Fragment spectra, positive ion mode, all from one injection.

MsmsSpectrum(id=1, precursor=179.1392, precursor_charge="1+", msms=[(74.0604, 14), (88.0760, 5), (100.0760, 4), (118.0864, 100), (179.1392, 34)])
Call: Likely 1,3-bis(2-hydroxyethylamino)propan-2-ol, OCCNCC(O)CNCCO (C7H18N2O3, [M+H]+). RT 14 s.
Possible structures for C7H18N2O3 [M+H]+ (probability): 1,3-bis(2-hydroxyethylamino)propan-2-ol, OCCNCC(O)CNCCO: 0.72; something else: 0.28
Peak assignments: 74.0604 C3H8NO+ (loss of C4H11NO2); 88.0760 C4H10NO+ (loss of C3H9NO2); 118.0864 C5H12NO2+ (loss of C2H7NO); 179.1392 precursor

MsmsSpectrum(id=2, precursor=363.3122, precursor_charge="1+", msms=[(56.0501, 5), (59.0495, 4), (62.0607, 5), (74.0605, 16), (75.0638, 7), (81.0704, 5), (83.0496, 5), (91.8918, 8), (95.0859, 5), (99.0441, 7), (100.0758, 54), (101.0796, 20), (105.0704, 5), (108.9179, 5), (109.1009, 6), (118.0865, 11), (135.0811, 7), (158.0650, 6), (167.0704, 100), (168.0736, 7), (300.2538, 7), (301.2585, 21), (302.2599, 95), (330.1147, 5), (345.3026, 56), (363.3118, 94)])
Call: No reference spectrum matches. Formula: undetermined. Losses from the precursor: H2O to 345.3026. Fragments with one fitting formula: 135.0811 C9H11O+, 118.0865 C5H12NO2+, 109.1009 C8H13+, 105.0704 C8H9+, 100.0758 C5H10NO+, 99.0441 C5H7O2+, 95.0859 C7H11+, 83.0496 C5H7O+, 81.0704 C6H9+, 74.0605 C3H8NO+. RT 242 s.

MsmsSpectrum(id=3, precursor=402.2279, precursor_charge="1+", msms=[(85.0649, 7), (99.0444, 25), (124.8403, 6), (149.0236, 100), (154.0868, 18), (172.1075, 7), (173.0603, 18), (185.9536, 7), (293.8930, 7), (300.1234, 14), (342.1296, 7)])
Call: Best ion formula, uncertain: C23H32NO5+. RT 260 s.
Peak assignments: 85.0649 C5H9O+; 99.0444 C5H7O2+; 149.0236 C8H5O3+; 154.0868 C8H12NO2+; 173.0603 C11H9O2+; 300.1234 C17H18NO4+ (loss of C6H14O)

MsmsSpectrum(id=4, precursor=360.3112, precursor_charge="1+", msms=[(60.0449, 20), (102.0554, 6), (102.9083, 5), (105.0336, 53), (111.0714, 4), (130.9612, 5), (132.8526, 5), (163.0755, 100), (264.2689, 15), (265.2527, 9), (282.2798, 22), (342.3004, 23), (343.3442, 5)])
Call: Composition C20H42NO4+; not identified further. RT 320 s.
Peak assignments: 60.0449 C2H6NO+; 102.0554 C4H8NO2+; 105.0336 C7H5O+; 264.2689 C18H34N+ (loss of C2H8O4); 265.2527 C18H33O+ (loss of C2H9NO3); 282.2798 C18H36NO+ (loss of C2H6O3); 342.3004 C20H40NO3+ (loss of H2O)

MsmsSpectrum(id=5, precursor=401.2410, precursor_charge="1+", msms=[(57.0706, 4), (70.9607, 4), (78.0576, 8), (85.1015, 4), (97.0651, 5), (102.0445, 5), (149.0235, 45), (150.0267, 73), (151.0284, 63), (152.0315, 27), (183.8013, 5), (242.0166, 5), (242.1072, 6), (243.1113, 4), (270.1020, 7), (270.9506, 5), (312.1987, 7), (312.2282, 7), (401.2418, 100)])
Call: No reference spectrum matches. Formula: undetermined. Fragments with one fitting formula: 97.0651 C6H9O+, 85.1015 C6H13+. RT 382 s.

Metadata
Sample origin: Homo sapiens
Acquired on: Q Exactive
Sample: material: skin swab
Dataset: Pharm vs Control Skin study
